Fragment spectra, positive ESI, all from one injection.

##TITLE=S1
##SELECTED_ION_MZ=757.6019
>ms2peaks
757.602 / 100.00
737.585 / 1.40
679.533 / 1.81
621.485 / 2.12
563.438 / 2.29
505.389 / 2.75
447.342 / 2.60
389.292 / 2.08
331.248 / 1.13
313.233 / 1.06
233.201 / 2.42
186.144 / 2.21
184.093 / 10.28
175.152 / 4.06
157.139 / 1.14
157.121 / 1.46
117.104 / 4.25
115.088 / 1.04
By mass alone: 117.104 C5H13N2O+, 115.088 C5H11N2O+. Formula: undetermined. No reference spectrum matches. Elutes at 564 s.

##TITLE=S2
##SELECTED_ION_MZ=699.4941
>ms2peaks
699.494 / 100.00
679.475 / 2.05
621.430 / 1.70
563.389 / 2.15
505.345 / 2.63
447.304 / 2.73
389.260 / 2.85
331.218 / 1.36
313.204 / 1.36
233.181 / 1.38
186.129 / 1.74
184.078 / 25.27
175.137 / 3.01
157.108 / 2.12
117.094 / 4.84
Ion formula probably C39H72O8P+. This ion alone may not settle the call. Elutes at 542 s.

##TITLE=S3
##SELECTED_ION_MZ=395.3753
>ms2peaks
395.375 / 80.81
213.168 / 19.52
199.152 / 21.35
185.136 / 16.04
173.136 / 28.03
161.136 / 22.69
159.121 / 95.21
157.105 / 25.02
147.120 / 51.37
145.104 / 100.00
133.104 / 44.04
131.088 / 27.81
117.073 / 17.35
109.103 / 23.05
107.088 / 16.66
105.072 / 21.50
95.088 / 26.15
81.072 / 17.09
By mass alone: 109.103 C8H13+. Formula: undetermined. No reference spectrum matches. Elutes at 555 s.

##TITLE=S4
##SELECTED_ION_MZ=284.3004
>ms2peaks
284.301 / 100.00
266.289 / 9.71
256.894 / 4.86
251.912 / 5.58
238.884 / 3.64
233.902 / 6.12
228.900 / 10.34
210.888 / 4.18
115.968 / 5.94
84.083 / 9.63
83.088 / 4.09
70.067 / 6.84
Likely inorganic or metal-containing ion. This scan alone may not settle the call. Confidence 0.68. Elutes at 557 s.

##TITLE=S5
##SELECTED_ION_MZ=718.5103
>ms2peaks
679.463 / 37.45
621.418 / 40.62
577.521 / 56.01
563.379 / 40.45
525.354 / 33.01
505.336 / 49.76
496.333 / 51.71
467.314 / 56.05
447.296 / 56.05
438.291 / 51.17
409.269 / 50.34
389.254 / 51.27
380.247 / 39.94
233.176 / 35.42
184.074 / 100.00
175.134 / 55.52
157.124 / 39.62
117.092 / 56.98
Formula: undetermined. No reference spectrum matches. Elutes at 573 s.

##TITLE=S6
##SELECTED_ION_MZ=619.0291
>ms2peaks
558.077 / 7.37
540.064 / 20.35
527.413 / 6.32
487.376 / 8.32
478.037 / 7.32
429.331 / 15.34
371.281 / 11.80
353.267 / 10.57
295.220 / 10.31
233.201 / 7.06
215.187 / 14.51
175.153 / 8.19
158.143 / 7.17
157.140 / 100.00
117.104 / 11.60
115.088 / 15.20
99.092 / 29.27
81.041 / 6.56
By mass alone: 117.104 C5H13N2O+, 115.088 C5H11N2O+, 99.092 C5H11N2+. Formula: undetermined. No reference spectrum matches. Elutes at 565 s.

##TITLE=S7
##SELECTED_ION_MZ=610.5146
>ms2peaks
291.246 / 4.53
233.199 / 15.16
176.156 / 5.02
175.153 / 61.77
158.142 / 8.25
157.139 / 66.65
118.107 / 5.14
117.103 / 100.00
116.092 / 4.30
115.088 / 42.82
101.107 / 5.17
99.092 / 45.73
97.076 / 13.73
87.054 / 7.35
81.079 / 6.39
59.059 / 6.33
By mass alone: 117.103 C5H13N2O+, 115.088 C5H11N2O+, 101.107 C5H13N2+, 99.092 C5H11N2+, 87.054 C3H7N2O+. Formula: undetermined. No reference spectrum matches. Elutes at 565 s.

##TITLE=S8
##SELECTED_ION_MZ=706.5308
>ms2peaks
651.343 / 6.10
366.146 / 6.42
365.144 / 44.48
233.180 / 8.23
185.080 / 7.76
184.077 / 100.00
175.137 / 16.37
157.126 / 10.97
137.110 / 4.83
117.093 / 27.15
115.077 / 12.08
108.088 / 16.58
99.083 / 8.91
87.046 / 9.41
By mass alone: 115.077 C6H11O2+, 87.046 C4H7O2+. Formula: undetermined. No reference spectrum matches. Elutes at 557 s.

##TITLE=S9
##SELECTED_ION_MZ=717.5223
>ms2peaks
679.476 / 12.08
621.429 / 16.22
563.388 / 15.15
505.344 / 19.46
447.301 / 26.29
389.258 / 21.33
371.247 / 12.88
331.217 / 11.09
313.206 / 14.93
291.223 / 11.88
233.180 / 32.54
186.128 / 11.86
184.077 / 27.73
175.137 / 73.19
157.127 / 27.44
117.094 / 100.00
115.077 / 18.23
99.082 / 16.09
By mass alone: 115.077 C6H11O2+, 99.082 C6H11O+. Formula: undetermined. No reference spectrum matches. Elutes at 550 s.

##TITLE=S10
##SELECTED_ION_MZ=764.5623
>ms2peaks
367.272 / 9.19
349.259 / 7.08
309.228 / 6.18
291.219 / 13.10
233.177 / 32.20 "C12H25O4+"
215.166 / 6.38 "C12H23O3+"
184.074 / 24.43
176.138 / 6.71
175.134 / 81.10 "C9H19O3+"
166.129 / 14.65
157.123 / 45.21 "C9H17O2+"
137.108 / 30.93
118.095 / 6.32
117.092 / 100.00 "C6H13O2+"
115.076 / 42.33 "C6H11O2+"
108.087 / 64.70
99.081 / 27.61 "C6H11O+"
87.045 / 34.77 "C4H7O2+"
Likely the lipid PC O-36:6 (C44H78NO7P, [M+H]+). This scan alone may not settle the call. Confidence 0.71. Elutes at 580 s.

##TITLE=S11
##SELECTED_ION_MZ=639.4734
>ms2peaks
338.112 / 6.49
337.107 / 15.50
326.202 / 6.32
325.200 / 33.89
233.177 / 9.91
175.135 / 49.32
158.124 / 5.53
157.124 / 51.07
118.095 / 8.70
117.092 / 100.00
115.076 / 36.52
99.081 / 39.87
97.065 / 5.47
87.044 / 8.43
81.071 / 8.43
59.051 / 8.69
By mass alone: 87.044 C4H7O2+, 81.071 C6H9+, 59.051 C3H7O+. Formula candidates: C37H68O6P+ (94% of fragment height). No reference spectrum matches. Elutes at 576 s.

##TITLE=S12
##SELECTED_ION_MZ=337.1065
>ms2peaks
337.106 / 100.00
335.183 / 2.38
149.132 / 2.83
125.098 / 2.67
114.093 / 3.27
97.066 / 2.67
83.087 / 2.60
Ion formula probably C18H18NaO5+. This scan alone may not settle the call. Elutes at 578 s.

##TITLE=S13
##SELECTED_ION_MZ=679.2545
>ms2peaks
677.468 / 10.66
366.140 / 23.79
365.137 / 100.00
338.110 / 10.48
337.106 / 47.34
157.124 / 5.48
Formula candidates: C40H39O10+ (92% of fragment height). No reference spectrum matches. Elutes at 572 s.

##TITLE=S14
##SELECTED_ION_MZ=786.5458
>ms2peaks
786.546 / 100.00 "C44H78NNaO7P+ (precursor)"
737.502 / 2.02
679.466 / 2.16
621.420 / 3.10
563.381 / 3.45
505.339 / 3.39
447.295 / 3.83
389.253 / 3.20
331.214 / 1.46
313.200 / 1.34
233.176 / 2.56 "C12H25O4+"
215.147 / 1.47
186.125 / 3.09 "C11H17NNa+"
184.074 / 9.86
175.134 / 4.47 "C9H19O3+"
157.122 / 1.41 "C9H17O2+"
157.106 / 1.68
117.092 / 4.73 "C6H13O2+"
Ion formula probably C44H78NNaO7P+. This ion alone may not settle the call. Confidence 0.77. Elutes at 577 s.

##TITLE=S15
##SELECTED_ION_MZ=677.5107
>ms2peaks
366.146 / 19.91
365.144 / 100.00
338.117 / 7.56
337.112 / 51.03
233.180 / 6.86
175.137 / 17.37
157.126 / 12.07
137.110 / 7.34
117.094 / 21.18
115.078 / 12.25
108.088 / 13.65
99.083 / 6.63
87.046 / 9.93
Ion formula probably C37H70N2NaO7+. This scan alone may not settle the call. Elutes at 544 s.

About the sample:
Sample origin: Homo sapiens
Acquired on: maXis
Preparation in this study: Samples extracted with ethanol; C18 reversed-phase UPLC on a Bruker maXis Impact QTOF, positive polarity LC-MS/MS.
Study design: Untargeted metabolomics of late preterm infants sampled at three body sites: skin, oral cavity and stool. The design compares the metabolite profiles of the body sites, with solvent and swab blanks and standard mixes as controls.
Method: C18 RP-UPLC maXis Impact positive mode
Material: oral cavity swab
Clinical group: healthy late preterm infant
Accession: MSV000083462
